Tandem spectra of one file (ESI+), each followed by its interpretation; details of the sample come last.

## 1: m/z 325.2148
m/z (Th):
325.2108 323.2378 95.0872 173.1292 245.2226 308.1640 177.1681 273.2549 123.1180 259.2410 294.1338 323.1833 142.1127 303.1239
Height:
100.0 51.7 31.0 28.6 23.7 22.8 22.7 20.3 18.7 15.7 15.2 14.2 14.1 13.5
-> Tentative composition C20H30NaO2+. Another ion of the same compound would help confirm this. Much of the strong signal is not assigned to this ion. Observed at 415 s.

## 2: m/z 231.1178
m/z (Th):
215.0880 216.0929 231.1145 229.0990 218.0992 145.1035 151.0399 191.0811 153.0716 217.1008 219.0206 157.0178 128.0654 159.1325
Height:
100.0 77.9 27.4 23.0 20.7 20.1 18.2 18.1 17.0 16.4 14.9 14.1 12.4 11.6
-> Tentative composition C18H15+. The call may need more than this one scan. Much of the strong signal is not assigned to this ion. Observed at 386 s.

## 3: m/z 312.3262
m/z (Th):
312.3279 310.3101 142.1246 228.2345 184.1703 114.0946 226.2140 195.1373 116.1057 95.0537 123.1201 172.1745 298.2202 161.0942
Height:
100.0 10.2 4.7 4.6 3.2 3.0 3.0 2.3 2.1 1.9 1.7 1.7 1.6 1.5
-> Tentative composition C20H42NO+. Observed at 555 s.

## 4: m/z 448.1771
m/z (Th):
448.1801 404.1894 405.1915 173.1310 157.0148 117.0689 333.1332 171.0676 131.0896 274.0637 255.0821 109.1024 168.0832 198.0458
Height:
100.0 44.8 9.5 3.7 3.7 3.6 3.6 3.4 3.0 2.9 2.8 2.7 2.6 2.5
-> Losses from the precursor: CO2 to 404.1894. Candidate ion formulas, none certain: C23H30NO6S+ (77% of fragment height). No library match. Observed at 396 s.

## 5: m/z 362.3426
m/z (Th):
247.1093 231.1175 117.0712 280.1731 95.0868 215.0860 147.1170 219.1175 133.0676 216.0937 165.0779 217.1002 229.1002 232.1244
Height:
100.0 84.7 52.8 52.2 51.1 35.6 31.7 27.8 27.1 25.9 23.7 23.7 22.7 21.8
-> By mass alone: 147.1170 C11H15+. Formula: undetermined. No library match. Observed at 414 s.

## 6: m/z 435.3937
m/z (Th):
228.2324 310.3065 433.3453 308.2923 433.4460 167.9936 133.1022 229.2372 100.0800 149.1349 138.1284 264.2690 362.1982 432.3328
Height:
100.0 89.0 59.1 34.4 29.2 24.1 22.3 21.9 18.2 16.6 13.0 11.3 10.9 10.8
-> By mass alone: 138.1284 C9H16N+. Formula: undetermined. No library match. Observed at 520 s.

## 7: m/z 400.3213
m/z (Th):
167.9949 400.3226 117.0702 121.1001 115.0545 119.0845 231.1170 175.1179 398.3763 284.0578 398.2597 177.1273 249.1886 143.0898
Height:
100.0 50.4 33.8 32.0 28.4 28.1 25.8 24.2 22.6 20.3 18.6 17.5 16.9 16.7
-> Tentative composition C26H42NO2+. Much of the strong signal is not assigned to this ion. Observed at 473 s.

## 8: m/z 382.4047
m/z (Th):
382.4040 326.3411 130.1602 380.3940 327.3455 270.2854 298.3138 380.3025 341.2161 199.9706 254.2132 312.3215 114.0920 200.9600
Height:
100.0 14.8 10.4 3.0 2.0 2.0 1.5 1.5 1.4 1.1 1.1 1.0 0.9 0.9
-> [M+H]+ of C25H51NO; probably amylamine-C20:0, CCCCCCCCCCCCCCCCCCCC(=O)NCCCCC or a near isomer. Observed at 573 s.

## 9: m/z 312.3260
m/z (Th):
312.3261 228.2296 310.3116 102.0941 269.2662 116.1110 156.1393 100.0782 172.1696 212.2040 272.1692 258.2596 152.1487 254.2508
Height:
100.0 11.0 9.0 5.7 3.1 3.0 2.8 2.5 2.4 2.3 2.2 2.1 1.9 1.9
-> Ion C20H42NO+, likely [M+H]+ of C20H41NO; structure open. Observed at 550 s.

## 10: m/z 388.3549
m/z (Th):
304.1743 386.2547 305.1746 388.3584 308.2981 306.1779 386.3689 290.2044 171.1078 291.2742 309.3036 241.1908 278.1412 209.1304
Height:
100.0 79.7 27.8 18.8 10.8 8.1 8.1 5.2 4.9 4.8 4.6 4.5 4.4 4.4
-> Tentative composition C26H46NO+. A better scan would help confirm this. Much of the strong signal is not assigned to this ion. Observed at 529 s.

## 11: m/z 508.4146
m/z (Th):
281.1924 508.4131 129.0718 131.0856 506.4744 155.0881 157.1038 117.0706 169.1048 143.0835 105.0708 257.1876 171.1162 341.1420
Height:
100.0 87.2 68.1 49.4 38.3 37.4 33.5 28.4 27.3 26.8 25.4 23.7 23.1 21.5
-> By mass alone: 131.0856 C10H11+, 117.0706 C9H9+, 105.0708 C8H9+. Formula: undetermined. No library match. Observed at 530 s.

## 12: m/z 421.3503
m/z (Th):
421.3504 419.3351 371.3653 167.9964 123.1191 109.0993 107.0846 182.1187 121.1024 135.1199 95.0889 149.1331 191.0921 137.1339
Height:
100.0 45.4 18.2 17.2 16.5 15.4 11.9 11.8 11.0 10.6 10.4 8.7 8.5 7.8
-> By mass alone: 149.1331 C11H17+. Formula: undetermined. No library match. Observed at 536 s.

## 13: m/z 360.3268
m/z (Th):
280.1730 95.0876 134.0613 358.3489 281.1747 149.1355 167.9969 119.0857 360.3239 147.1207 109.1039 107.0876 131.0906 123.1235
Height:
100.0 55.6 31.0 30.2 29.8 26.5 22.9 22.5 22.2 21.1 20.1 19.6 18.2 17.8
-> By mass alone: 119.0857 C9H11+. Formula: undetermined. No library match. Observed at 408 s.

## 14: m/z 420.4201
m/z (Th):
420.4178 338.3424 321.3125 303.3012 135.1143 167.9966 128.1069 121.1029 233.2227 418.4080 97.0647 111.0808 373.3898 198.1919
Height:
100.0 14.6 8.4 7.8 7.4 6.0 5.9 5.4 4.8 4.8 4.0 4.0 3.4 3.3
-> Formula: undetermined. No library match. Observed at 566 s.

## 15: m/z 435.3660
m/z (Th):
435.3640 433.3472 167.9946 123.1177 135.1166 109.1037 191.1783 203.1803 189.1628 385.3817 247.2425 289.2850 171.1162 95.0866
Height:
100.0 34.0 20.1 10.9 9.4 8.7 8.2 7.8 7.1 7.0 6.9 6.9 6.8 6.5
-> By mass alone: 135.1166 C10H15+, 123.1177 C9H15+, 95.0866 C7H11+. Formula: undetermined. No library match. Observed at 556 s.

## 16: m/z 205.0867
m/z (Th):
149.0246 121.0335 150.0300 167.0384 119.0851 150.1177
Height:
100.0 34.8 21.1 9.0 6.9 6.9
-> Tentative composition C12H13O3+. A better scan would help confirm this. Observed at 389 s.

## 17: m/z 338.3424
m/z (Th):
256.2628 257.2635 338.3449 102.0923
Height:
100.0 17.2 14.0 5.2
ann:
[C16H34NO+ (C6H10 lost)] - [C22H44NO+ precursor] [C5H12NO+]
-> [M+H]+ of C22H43NO; a weak lead is N-cyclohexylhexadecanamide, CCCCCCCCCCCCCCCC(=O)NC1CCCCC1 or something close to it. Likely class: Fatty Acyls. Confidence 0.52. Observed at 571 s.
Ranked candidates for C22H43NO [M+H]+: N-cyclohexylhexadecanamide, CCCCCCCCCCCCCCCC(=O)NC1CCCCC1, p=43%; none of these, p=57%

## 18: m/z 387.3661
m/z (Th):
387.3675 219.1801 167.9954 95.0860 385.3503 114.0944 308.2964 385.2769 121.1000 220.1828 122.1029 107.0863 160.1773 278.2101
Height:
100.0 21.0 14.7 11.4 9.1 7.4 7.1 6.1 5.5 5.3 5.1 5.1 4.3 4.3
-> By mass alone: 107.0863 C8H11+, 95.0860 C7H11+. Formula: undetermined. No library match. Observed at 553 s.

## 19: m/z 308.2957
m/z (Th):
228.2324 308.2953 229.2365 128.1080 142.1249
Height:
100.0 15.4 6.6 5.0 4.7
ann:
[C14H30NO+ (C6H8 lost)] [C20H38NO+ precursor] - [C7H14NO+ (C13H24 lost)] -
-> Tentatively the lipid FA 18:2 amide of ethylamine (C20H37NO, [M+H]+). A better scan would help confirm this. Confidence 0.52. Observed at 463 s.

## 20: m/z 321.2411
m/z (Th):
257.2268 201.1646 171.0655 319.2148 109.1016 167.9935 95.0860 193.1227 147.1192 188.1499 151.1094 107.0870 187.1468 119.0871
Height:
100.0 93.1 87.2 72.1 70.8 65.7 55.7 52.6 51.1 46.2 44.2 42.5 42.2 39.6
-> Ion C20H33O3+, likely [M+H]+ of C20H32O3; structure open. Much of the strong signal is not assigned to this ion. Observed at 392 s.

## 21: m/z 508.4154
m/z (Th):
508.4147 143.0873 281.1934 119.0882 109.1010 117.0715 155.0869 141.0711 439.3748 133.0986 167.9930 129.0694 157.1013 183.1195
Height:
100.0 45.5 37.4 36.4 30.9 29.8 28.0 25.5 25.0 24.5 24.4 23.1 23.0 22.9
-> By mass alone: 157.1013 C12H13+, 129.0694 C10H9+, 109.1010 C8H13+. Formula: undetermined. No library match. Observed at 531 s.

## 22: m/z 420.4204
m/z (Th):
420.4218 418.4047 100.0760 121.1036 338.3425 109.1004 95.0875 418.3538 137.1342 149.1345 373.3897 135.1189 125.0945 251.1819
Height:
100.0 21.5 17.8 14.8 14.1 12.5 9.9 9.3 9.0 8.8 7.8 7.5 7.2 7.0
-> Formula: undetermined. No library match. Observed at 562 s.

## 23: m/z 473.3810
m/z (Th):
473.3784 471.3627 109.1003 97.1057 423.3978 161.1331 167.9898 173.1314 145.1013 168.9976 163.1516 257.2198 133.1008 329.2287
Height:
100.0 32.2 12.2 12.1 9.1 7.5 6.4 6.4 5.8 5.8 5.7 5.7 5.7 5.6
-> By mass alone: 161.1331 C12H17+, 145.1013 C11H13+, 133.1008 C10H13+. Formula: undetermined. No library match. Observed at 566 s.

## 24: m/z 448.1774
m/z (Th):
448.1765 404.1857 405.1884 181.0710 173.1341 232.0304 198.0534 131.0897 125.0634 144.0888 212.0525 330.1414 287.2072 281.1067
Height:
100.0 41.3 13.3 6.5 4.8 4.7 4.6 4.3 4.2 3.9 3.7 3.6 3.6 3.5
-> Losses from the precursor: CO2 to 404.1857. Formula: undetermined. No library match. Observed at 396 s.

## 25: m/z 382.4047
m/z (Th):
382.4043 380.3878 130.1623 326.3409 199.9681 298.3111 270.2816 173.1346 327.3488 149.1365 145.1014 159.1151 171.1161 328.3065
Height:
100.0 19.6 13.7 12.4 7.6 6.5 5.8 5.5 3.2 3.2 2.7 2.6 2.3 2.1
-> Tentative composition C25H52NO+. Observed at 568 s.

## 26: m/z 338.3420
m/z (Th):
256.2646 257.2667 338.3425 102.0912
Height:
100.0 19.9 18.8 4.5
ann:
[C16H34NO+ (C6H10 lost)] - [C22H44NO+ precursor] [C5H12NO+]
-> Ion C22H44NO+, likely [M+H]+ of C22H43NO; structure open. A better scan would help confirm this. Confidence 0.87. Observed at 538 s.
Ranked candidates for C22H43NO [M+H]+: N-cyclohexylhexadecanamide, CCCCCCCCCCCCCCCC(=O)NC1CCCCC1, p=31%; none of these, p=69%

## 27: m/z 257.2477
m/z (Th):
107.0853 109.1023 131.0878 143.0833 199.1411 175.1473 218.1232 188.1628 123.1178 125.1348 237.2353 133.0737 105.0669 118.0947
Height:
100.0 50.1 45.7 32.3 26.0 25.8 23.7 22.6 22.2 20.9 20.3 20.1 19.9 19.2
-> Tentative composition C16H33O2+. Much of the strong signal is not assigned to this ion. Observed at 462 s.

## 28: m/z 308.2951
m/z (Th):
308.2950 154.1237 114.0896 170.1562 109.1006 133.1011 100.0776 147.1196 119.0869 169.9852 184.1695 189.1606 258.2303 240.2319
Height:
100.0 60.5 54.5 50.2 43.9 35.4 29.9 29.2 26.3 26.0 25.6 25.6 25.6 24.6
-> The ion is C20H38NO+. A better scan would help confirm this. Observed at 384 s.

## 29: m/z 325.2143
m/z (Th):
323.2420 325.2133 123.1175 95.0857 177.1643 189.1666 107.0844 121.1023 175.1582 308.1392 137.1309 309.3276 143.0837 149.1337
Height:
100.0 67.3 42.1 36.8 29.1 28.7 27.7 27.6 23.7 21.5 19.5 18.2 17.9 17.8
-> The ion is C20H30NaO2+. Another ion of the same compound would help confirm this. Observed at 419 s.

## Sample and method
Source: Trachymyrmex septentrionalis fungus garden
Instrument: maXis
This injection: material: fungus garden; method: C18 UHPLC, maXis Q-TOF ESI; extract: DCM:MeOH 2:1
Study: 20180213 NSF FGA metadata MassIVE
Keywords: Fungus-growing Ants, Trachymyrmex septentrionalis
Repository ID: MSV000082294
